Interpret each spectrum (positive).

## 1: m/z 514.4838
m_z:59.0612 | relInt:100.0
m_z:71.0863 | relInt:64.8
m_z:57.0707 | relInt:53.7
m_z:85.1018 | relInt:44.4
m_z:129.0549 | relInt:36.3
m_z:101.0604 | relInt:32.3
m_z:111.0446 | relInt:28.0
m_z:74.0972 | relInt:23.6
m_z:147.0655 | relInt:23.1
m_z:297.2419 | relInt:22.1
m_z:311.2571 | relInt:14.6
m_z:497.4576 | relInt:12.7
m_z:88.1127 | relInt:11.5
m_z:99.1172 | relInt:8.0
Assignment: Ion formula C31H64NO4+; adduct and structure open. Class: Fatty Acyls. Retention time: 2.7 min.
Annotated peaks: 497.4576: C31H61O4+ (loss of NH3); 147.0655: C6H11O4+; 129.0549: C6H9O3+; 111.0446: C6H7O2+; 101.0604: C5H9O2+; 99.1172: C7H15+; 85.1018: C6H13+; 71.0863: C5H11+; 57.0707: C4H9+

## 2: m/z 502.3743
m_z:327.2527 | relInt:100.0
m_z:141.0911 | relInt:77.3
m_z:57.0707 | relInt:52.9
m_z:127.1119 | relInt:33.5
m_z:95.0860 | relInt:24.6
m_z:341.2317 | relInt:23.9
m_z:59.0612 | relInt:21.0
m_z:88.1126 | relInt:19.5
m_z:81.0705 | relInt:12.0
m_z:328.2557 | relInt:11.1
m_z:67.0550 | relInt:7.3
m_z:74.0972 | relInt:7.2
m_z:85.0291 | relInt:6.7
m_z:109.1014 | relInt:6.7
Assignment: Ion formula probably C27H52NO7+. Retention time: 2.7 min.
Annotated peaks: 341.2317: C19H33O5+ (loss of C8H19NO2); 327.2527: C19H35O4+ (loss of C8H17NO3); 141.0911: C8H13O2+; 127.1119: C8H15O+; 109.1014: C8H13+; 95.0860: C7H11+; 85.0291: C4H5O2+; 81.0705: C6H9+; 67.0550: C5H7+; 57.0707: C4H9+

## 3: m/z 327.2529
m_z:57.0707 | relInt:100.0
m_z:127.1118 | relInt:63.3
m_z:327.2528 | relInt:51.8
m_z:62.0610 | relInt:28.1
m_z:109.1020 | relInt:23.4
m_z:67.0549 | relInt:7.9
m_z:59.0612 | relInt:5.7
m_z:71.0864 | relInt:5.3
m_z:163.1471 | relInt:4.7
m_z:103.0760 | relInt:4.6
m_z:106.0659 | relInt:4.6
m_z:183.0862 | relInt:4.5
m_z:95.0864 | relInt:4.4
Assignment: Ion formula probably C19H35O4+. Retention time: 3.0 min.
Annotated peaks: 327.2528: precursor; 127.1118: C8H15O+; 109.1020: C8H13+; 103.0760: C5H11O2+; 95.0864: C7H11+; 71.0864: C5H11+; 67.0549: C5H7+; 57.0707: C4H9+

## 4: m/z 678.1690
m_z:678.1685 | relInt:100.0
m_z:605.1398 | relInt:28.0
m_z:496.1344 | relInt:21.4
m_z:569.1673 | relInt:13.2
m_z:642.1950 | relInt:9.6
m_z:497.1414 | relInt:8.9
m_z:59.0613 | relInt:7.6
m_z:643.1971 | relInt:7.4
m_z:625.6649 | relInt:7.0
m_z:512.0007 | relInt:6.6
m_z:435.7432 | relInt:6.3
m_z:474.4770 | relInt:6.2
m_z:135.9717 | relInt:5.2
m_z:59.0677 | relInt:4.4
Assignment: Neutral losses: HCl to 642.1950. Fragments with one fitting formula: 59.0613 C2H7N2+. No confident formula. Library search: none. Retention time: 3.2 min.

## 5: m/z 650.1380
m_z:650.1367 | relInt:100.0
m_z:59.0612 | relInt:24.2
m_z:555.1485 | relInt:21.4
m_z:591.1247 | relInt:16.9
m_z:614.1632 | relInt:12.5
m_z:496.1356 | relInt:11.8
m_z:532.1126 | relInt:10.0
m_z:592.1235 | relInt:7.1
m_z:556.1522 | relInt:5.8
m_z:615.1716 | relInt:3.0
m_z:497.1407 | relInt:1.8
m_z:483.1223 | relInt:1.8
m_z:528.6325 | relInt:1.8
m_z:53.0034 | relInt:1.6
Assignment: Neutral losses: HCl to 614.1632. Fragments with one fitting formula: 59.0612 C2H7N2+. No confident formula. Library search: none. Retention time: 3.4 min.

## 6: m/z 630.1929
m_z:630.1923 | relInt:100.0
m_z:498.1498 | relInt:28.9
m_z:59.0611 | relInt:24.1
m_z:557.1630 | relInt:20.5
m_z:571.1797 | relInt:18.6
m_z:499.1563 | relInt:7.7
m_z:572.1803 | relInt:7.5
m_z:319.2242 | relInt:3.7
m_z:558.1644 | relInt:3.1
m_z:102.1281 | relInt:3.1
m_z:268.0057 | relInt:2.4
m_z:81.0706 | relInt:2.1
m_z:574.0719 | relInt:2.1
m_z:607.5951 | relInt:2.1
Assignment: Fragments with one fitting formula: 102.1281 C6H16N+, 81.0706 C6H9+, 59.0611 C2H7N2+. No confident formula. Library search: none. Retention time: 3.4 min.

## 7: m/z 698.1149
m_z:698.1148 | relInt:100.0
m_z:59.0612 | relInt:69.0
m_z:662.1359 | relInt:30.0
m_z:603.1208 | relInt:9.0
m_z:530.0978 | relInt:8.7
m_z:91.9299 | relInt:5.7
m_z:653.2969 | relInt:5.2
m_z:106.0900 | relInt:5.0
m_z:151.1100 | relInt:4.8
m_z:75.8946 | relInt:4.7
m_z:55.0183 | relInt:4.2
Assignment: Fragments with one fitting formula: 59.0612 C2H7N2+, 55.0183 C3H3O+. No confident formula. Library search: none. Retention time: 3.4 min.

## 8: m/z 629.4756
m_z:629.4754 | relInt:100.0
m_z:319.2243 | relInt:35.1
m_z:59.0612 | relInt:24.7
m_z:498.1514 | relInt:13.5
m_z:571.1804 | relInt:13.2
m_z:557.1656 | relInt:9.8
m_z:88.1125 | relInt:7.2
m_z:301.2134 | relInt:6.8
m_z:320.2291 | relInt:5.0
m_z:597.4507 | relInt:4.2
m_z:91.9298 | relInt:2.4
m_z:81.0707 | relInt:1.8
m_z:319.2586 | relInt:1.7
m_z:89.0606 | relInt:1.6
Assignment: Neutral losses: CH4O to 597.4507. Fragments with one fitting formula: 88.1125 C5H14N+, 81.0707 C6H9+, 59.0612 C2H7N2+. No confident formula. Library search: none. Retention time: 3.5 min.

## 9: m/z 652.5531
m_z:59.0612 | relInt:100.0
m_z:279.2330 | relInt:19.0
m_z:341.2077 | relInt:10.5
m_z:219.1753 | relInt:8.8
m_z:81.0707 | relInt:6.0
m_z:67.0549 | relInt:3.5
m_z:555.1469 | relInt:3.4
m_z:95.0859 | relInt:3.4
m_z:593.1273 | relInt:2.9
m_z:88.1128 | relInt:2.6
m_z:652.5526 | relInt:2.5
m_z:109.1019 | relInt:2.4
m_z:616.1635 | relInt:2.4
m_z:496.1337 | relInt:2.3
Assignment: Fragments with one fitting formula: 81.0707 C6H9+, 59.0612 C2H7N2+. No confident formula. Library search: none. Retention time: 3.5 min.

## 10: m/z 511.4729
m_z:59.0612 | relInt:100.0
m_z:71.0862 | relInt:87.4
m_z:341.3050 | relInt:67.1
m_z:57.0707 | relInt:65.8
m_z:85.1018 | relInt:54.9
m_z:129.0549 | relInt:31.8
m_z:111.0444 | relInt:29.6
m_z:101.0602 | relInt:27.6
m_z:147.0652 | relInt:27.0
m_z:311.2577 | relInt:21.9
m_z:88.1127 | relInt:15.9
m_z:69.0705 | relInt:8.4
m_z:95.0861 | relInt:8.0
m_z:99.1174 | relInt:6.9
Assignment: Ion formula C32H63O4+; adduct and structure open. Class: Fatty Acyls. Retention time: 3.5 min.
Annotated peaks: 341.3050: C21H41O3+ (loss of C11H22O); 311.2577: C19H35O3+; 147.0652: C6H11O4+; 129.0549: C6H9O3+; 111.0444: C6H7O2+; 101.0602: C5H9O2+; 99.1174: C7H15+; 95.0861: C7H11+; 85.1018: C6H13+; 71.0862: C5H11+; 69.0705: C5H9+; 57.0707: C4H9+

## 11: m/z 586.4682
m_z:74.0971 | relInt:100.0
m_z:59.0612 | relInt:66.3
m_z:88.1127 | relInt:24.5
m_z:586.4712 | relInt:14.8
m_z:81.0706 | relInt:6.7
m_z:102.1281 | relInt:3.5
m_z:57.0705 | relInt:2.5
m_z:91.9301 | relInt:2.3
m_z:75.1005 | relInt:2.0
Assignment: Fragments with one fitting formula: 88.1127 C5H14N+, 81.0706 C6H9+, 74.0971 C4H12N+, 59.0612 C2H7N2+. No confident formula. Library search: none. Retention time: 3.5 min.

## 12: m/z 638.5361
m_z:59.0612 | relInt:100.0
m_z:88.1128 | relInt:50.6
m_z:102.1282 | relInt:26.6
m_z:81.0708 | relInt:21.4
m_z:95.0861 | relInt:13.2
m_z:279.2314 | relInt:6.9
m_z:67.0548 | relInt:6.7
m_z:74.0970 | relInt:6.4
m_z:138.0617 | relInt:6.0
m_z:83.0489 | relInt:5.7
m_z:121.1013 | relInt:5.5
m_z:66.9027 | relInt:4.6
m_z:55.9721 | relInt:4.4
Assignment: Fragments with one fitting formula: 121.1013 C9H13+, 102.1282 C6H16N+, 95.0861 C7H11+, 88.1128 C5H14N+, 81.0708 C6H9+, 74.0970 C4H12N+, 67.0548 C5H7+, 59.0612 C2H7N2+. No confident formula. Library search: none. Retention time: 3.5 min.

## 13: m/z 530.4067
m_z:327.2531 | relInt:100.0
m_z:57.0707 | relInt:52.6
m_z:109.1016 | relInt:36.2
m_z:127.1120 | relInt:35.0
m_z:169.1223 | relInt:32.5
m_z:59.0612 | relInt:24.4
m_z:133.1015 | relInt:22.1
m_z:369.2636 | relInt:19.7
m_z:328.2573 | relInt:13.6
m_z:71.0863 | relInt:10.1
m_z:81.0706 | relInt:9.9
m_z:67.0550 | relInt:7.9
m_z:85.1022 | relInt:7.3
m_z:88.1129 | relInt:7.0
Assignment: Ion formula probably C29H56NO7+. Retention time: 3.6 min.
Annotated peaks: 369.2636: C21H37O5+ (loss of C8H19NO2); 327.2531: C19H35O4+; 169.1223: C10H17O2+; 133.1015: C10H13+; 127.1120: C8H15O+; 109.1016: C8H13+; 85.1022: C6H13+; 81.0706: C6H9+; 71.0863: C5H11+; 67.0550: C5H7+; 57.0707: C4H9+

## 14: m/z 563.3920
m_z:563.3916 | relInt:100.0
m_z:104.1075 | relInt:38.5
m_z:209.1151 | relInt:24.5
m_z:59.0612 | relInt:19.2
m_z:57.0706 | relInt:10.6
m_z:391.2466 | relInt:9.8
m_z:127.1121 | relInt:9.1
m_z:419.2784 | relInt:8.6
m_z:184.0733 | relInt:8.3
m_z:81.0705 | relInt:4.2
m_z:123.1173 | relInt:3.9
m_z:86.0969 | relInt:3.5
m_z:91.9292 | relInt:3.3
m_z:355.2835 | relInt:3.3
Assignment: Ion formula probably C31H56NaO7+. Class: Glycerolipids. Another ion of the same compound would help confirm this. Retention time: 3.6 min.
Annotated peaks: 563.3916: precursor; 419.2784: C23H40NaO5+ (loss of C8H16O2); 391.2466: C21H36NaO5+ (loss of C10H20O2); 209.1151: C10H18NaO3+; 184.0733: C9H12O4+•; 127.1121: C8H15O+; 123.1173: C9H15+; 81.0705: C6H9+; 57.0706: C4H9+

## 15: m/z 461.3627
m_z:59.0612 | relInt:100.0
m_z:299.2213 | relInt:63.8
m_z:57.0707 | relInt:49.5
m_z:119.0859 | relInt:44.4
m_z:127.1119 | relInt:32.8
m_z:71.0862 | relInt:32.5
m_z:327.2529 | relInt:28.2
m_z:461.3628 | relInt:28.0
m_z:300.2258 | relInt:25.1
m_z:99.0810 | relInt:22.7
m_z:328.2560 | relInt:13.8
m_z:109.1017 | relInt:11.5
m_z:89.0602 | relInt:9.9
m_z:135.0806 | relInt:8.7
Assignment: Fragments with one fitting formula: 119.0859 C9H11+, 109.1017 C8H13+, 89.0602 C4H9O2+, 71.0862 C5H11+, 59.0612 C2H7N2+, 57.0707 C4H9+. No confident formula. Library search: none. Retention time: 3.7 min.

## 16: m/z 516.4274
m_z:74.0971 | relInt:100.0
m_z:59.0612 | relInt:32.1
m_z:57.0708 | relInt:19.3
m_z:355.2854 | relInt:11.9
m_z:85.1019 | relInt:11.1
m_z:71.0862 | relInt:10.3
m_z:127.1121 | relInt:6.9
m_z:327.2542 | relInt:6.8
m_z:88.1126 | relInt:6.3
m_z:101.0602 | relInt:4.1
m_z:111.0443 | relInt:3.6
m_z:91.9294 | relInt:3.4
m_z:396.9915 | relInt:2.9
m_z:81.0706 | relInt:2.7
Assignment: Ion formula probably C29H58NO6+. A better scan would help confirm this. Retention time: 3.8 min.
Annotated peaks: 355.2854: C21H39O4+ (loss of C8H19NO2); 327.2542: C19H35O4+ (loss of C10H23NO2); 127.1121: C8H15O+; 101.0602: C5H9O2+; 85.1019: C6H13+; 71.0862: C5H11+; 57.0708: C4H9+

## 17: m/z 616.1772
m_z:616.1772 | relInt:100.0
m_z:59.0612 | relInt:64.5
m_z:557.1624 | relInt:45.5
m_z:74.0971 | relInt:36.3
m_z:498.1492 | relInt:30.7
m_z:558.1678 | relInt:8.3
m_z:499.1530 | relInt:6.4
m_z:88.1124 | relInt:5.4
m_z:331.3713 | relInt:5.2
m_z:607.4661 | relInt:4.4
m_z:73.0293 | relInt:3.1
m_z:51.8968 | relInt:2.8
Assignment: Fragments with one fitting formula: 88.1124 C5H14N+, 74.0971 C4H12N+, 59.0612 C2H7N2+. No confident formula. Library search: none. Retention time: 3.9 min.

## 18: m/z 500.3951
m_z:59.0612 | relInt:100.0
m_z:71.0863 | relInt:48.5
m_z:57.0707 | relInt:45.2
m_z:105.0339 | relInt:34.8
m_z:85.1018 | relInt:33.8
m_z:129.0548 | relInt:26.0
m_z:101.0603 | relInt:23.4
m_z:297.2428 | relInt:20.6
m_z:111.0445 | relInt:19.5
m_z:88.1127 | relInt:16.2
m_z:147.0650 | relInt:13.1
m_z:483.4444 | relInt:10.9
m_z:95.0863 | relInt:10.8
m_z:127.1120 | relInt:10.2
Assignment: Fragments with one fitting formula: 95.0863 C7H11+, 88.1127 C5H14N+, 85.1018 C6H13+, 71.0863 C5H11+, 59.0612 C2H7N2+, 57.0707 C4H9+. Candidate ion formulas, none certain: C29H50N5O2+, score 0.11. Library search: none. Retention time: 3.9 min.

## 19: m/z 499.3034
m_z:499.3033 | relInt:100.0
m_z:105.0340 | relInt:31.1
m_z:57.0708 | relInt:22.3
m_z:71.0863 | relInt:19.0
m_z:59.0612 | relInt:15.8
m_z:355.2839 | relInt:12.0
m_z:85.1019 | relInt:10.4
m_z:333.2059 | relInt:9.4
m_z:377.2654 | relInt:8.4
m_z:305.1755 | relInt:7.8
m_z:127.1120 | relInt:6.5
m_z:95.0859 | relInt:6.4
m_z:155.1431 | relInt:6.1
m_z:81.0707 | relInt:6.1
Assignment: Ion formula probably C28H44NaO6+. Retention time: 3.9 min.
Annotated peaks: 499.3033: precursor; 377.2654: C21H38NaO4+ (loss of C7H6O2); 155.1431: C10H19O+; 127.1120: C8H15O+; 105.0340: C7H5O+; 95.0859: C7H11+; 85.1019: C6H13+; 81.0707: C6H9+; 71.0863: C5H11+; 57.0708: C4H9+

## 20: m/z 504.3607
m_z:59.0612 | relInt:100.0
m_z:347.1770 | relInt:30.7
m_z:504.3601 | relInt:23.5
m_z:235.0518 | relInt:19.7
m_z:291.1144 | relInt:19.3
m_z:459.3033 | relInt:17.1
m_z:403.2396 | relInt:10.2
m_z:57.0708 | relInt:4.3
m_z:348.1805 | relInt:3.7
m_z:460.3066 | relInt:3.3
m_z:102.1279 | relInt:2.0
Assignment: Neutral losses: C2H7N to 459.3033. Fragments with one fitting formula: 59.0612 C2H7N2+. No confident formula. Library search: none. Retention time: 4.0 min.

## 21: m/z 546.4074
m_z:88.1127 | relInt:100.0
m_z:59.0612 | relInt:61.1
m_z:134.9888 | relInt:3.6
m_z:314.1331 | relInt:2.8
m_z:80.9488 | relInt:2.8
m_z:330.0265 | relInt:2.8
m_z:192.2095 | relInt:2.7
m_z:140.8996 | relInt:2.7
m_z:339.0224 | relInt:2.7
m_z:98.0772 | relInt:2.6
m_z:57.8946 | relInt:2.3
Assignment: Fragments with one fitting formula: 88.1127 C5H14N+, 59.0612 C2H7N2+. No confident formula. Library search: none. Retention time: 4.1 min.

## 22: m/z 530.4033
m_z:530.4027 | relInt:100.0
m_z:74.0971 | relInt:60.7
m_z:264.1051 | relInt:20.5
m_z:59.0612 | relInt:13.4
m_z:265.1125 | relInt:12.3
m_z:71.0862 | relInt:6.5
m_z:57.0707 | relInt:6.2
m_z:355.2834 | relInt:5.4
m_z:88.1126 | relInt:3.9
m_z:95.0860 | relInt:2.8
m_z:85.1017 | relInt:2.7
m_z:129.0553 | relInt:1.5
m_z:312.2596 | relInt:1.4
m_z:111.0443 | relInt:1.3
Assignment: Fragments with one fitting formula: 88.1126 C5H14N+, 74.0971 C4H12N+, 71.0862 C5H11+, 59.0612 C2H7N2+, 57.0707 C4H9+. No confident formula. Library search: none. Retention time: 4.2 min.

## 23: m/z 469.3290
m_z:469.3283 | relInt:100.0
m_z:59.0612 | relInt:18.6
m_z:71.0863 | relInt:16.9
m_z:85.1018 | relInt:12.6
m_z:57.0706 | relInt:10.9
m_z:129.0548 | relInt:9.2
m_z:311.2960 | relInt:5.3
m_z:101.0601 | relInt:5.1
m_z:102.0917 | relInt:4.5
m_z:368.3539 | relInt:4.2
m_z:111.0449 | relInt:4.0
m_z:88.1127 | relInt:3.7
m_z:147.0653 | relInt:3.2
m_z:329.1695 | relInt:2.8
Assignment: Fragments with one fitting formula: 111.0449 C6H7O2+, 88.1127 C5H14N+, 85.1018 C6H13+, 71.0863 C5H11+, 59.0612 C2H7N2+, 57.0706 C4H9+. No confident formula. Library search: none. Retention time: 4.2 min.

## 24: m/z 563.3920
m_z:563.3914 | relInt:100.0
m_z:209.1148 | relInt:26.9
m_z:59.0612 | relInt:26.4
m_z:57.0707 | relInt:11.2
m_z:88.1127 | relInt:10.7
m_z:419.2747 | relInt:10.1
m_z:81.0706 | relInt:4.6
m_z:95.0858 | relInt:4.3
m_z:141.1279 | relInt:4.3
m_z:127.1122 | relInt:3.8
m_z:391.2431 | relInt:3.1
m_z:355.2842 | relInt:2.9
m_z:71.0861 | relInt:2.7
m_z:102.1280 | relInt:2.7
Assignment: Fragments with one fitting formula: 102.1280 C6H16N+, 95.0858 C7H11+, 88.1127 C5H14N+, 81.0706 C6H9+, 71.0861 C5H11+, 59.0612 C2H7N2+, 57.0707 C4H9+. No confident formula. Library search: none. Retention time: 4.2 min.

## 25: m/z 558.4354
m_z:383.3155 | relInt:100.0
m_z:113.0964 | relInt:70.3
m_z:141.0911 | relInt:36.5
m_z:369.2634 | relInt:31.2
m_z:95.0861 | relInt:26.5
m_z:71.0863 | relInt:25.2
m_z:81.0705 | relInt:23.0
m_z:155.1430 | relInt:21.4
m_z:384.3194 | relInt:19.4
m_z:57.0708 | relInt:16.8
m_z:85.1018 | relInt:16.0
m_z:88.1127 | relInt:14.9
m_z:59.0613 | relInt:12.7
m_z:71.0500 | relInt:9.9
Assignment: Ion formula probably C31H60NO7+. Retention time: 4.4 min.
Annotated peaks: 383.3155: C23H43O4+ (loss of C8H17NO3); 369.2634: C21H37O5+ (loss of C10H23NO2); 155.1430: C10H19O+; 141.0911: C8H13O2+; 113.0964: C7H13O+; 95.0861: C7H11+; 88.1127: C5H14N+; 85.1018: C6H13+; 81.0705: C6H9+; 71.0863: C5H11+; 71.0500: C4H7O+; 57.0708: C4H9+

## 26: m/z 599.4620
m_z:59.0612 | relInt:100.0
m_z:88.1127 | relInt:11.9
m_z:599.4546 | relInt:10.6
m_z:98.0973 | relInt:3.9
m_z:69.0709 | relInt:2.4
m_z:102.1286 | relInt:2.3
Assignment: Ion formula probably C33H63N2O7+. Another ion of the same compound would help confirm this. Retention time: 4.4 min.
Annotated peaks: 88.1127: C5H14N+; 59.0612: C2H7N2+

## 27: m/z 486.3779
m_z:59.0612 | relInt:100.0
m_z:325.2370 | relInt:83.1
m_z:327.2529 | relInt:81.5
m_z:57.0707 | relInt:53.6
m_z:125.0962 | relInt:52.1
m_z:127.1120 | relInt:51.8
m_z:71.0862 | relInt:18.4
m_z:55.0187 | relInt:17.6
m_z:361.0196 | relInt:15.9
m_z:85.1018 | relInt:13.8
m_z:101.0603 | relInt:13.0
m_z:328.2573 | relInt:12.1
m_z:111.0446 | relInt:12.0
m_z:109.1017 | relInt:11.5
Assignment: Ion formula probably C27H52NO6+. Retention time: 4.4 min.
Annotated peaks: 327.2529: C19H35O4+ (loss of C8H17NO2); 325.2370: C19H33O4+ (loss of C8H19NO2); 127.1120: C8H15O+; 125.0962: C8H13O+; 111.0446: C6H7O2+; 109.1017: C8H13+; 101.0603: C5H9O2+; 85.1018: C6H13+; 71.0862: C5H11+; 57.0707: C4H9+; 55.0187: C3H3O+

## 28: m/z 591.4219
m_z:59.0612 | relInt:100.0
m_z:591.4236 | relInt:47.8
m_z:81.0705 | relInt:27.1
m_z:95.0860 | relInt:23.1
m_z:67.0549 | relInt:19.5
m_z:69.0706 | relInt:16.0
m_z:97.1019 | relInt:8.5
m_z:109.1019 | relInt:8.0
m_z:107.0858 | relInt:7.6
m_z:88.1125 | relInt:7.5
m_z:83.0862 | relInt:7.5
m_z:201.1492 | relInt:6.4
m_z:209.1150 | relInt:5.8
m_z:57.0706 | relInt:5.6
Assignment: Ion formula probably C33H60NaO7+. Another ion of the same compound would help confirm this. Retention time: 4.4 min.

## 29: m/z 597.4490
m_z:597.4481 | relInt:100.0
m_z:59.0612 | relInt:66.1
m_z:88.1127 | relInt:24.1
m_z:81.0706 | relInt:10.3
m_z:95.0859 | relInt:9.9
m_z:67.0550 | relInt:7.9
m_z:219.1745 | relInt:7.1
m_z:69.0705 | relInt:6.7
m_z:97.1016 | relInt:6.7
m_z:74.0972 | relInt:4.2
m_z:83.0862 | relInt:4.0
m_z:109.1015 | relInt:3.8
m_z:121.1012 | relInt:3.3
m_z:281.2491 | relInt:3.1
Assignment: Ion formula probably C36H62NaO5+. Another ion of the same compound would help confirm this. Retention time: 4.4 min.

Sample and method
Sample origin: Homo sapiens
Material: plasma
Extract: chloroform/methanol (2:1)
Data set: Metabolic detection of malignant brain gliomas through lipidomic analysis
